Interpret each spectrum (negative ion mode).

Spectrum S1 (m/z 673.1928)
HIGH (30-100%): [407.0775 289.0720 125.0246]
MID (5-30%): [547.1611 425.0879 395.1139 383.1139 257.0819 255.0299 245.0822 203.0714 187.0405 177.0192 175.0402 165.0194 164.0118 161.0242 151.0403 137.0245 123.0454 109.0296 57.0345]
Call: C36H33O13-; most likely C36H34O13 as [M-H]-. No structure assigned. (p = 0.81). CE 27.5.

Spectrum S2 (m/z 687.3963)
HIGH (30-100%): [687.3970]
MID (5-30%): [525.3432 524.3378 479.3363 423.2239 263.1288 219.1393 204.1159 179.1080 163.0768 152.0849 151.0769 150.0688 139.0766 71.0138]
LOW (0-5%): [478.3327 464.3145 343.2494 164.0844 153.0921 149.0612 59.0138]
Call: Losses from the precursor: C6H10O5 to 525.3432. Fragments with one fitting formula: 151.0769 C9H11O2-, 71.0138 C3H3O2-, 59.0138 C2H3O2-. Formula candidates: C35H59O13- (92% of fragment height). CE 27.5.

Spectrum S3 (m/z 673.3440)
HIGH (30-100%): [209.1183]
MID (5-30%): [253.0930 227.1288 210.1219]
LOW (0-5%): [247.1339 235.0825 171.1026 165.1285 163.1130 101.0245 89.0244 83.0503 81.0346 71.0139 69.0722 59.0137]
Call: Ion formula probably C33H53O14-. (p = 0.75). CE 27.5.

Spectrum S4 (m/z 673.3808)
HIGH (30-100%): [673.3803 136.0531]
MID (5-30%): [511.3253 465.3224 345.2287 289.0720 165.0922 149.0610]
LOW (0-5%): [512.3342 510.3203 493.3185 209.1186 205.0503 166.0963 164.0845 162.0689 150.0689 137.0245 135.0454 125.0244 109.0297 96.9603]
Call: Losses from the precursor: C6H12O6 to 493.3185. Ion formula probably C34H57O13-. (p = 0.56). CE 27.5.

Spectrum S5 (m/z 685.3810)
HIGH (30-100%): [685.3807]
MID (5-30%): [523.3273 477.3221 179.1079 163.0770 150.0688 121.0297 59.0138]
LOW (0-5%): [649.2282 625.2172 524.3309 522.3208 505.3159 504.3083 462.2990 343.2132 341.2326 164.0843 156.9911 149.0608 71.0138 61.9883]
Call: Ion formula probably C35H57O13-. (p = 0.81). CE 27.5.

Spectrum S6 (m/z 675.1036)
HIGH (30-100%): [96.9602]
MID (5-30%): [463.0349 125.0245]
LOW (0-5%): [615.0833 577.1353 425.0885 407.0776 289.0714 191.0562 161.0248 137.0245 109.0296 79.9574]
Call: C30H27O16S-; most likely C30H28O16S as [M-H]-. No structure assigned. (p = 0.89). CE 27.5.

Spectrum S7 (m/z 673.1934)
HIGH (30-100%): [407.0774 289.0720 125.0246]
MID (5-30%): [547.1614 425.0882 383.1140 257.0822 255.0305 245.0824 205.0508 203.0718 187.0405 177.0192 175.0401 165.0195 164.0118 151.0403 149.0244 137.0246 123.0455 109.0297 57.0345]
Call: C36H33O13-; most likely C36H34O13 as [M-H]-. No structure assigned. (p = 0.81). CE 27.5.

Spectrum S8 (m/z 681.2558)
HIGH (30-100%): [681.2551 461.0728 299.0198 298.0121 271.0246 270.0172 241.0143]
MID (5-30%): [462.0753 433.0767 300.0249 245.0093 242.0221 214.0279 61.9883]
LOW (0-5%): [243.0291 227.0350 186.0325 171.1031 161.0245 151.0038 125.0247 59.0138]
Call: Ion formula probably C36H41O13-. (p = 0.51). CE 27.5.

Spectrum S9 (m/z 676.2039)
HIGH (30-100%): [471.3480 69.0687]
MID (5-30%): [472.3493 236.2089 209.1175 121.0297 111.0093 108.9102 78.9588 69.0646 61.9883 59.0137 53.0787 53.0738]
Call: Fragments with one fitting formula: 111.0093 C5H3O3-, 59.0137 C2H3O2-. CE 27.5.

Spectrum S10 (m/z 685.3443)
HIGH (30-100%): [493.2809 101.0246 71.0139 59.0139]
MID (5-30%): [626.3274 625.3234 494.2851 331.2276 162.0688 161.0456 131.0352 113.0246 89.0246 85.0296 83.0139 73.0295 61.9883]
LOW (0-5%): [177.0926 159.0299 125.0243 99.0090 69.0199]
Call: Losses from the precursor: C2H4O2 to 625.3234. Ion formula probably C34H53O14-. (p = 0.81). CE 27.5.

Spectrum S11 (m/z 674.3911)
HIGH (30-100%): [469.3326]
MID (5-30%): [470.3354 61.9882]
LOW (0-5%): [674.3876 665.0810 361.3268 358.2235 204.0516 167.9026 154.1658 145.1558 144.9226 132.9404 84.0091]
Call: Formula candidates: C37H56NO10- (64% of fragment height). Top candidate: [M-H]- of C37H57NO10. CE 27.5.

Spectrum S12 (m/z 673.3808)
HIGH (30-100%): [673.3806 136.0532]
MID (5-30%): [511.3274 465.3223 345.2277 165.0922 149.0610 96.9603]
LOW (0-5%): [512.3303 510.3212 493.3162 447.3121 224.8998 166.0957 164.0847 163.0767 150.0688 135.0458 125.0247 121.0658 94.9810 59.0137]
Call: Losses from the precursor: C6H10O5 to 511.3274. Ion formula probably C34H57O13-. (p = 0.56). CE 27.5.

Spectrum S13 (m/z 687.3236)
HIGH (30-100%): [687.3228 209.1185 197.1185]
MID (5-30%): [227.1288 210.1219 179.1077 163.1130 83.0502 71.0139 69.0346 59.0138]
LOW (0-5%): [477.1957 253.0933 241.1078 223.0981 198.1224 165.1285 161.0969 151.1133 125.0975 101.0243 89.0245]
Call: C33H51O15-; most likely C33H52O15 as [M-H]-. No structure assigned. (p = 0.86). CE 27.5.

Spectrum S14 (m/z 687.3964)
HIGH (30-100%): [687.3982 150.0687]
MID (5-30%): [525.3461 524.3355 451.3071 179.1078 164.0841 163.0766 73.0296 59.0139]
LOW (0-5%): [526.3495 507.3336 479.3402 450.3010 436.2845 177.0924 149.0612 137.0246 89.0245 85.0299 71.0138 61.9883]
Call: Fragments with one fitting formula: 89.0245 C3H5O3-, 85.0299 C4H5O2-, 73.0296 C3H5O2-, 71.0138 C3H3O2-, 59.0139 C2H3O2-. CE 27.5.

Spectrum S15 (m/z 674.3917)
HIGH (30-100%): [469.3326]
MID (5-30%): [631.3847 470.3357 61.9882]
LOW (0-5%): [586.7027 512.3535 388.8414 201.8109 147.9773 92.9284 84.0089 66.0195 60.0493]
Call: Formula candidates: C37H56NO10- (71% of fragment height). CE 27.5.

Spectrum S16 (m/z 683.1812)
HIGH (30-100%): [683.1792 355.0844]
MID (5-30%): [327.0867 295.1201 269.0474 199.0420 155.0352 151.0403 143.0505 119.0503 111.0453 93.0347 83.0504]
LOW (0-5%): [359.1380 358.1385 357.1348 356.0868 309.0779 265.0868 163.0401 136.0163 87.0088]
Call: Fragments with one fitting formula: 155.0352 C7H7O4-, 111.0453 C6H7O2-, 93.0347 C6H5O-, 87.0088 C3H3O3-, 83.0504 C5H7O-. CE 27.5.

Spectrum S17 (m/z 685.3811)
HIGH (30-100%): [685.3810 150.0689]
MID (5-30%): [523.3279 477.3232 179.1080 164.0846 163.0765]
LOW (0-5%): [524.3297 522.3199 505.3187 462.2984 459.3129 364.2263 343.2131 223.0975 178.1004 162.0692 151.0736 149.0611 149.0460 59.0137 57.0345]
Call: Losses from the precursor: C6H10O5 to 523.3279. Ion formula probably C35H57O13-. (p = 0.81). CE 27.5.

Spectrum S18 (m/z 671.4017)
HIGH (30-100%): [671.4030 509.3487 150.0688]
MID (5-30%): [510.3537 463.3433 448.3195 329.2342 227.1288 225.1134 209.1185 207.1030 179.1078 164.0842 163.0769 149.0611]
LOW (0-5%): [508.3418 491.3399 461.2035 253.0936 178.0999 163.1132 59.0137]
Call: Losses from the precursor: C6H10O5 to 509.3487. Fragments with one fitting formula: 163.1132 C11H15O-, 59.0137 C2H3O2-. Formula candidates: C35H59O12- (96% of fragment height). CE 27.5.

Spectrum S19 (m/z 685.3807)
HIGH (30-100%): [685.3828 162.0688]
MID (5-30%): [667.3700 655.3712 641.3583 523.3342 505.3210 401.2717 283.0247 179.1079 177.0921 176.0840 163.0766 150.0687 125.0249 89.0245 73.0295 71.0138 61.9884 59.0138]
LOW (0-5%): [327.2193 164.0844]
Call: Losses from the precursor: H2O to 667.3700, CH2O to 655.3712. Ion formula probably C35H57O13-. (p = 0.51). CE 27.5.

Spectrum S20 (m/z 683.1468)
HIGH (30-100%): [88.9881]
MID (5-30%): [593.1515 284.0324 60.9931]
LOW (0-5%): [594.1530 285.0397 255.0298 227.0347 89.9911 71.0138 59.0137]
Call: Ion formula probably C29H31O19-. (p = 0.59). CE 27.5.

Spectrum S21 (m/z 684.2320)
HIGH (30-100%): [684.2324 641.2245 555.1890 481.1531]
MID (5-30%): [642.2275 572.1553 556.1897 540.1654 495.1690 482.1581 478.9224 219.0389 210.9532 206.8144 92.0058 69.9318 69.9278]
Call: Losses from the precursor: C5H7NO3 to 555.1890, C8H13NO5 to 481.1531. CE 27.5.

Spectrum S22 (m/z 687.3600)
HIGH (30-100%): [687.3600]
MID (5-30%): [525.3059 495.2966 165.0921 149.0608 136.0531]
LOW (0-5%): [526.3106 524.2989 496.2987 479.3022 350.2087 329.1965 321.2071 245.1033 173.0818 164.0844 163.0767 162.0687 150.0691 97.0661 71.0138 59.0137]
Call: Ion formula probably C34H55O14-. (p = 0.64). CE 27.5.

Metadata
Organism listed for the study: Schisandra chinensis
MS platform: Q Exactive
Dataset: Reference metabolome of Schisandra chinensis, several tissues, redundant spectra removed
